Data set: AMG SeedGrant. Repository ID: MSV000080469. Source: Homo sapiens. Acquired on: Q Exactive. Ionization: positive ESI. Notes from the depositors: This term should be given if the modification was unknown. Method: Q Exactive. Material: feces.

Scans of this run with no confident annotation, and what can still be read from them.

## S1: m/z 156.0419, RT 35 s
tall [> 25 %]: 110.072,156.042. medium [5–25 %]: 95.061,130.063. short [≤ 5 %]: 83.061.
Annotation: No formula scored well. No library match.

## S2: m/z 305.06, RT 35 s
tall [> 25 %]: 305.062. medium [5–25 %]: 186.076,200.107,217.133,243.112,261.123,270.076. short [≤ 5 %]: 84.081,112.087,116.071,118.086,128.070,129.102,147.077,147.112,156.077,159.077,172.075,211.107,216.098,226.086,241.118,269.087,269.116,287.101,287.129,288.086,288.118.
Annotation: Fragments with one fitting formula: 147.077 C5H11N2O3+, 116.071 C5H10NO2+, 84.081 C5H10N+. No formula scored well. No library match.

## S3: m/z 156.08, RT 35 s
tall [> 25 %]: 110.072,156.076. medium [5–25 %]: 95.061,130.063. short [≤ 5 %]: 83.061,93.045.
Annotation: No formula scored well. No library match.
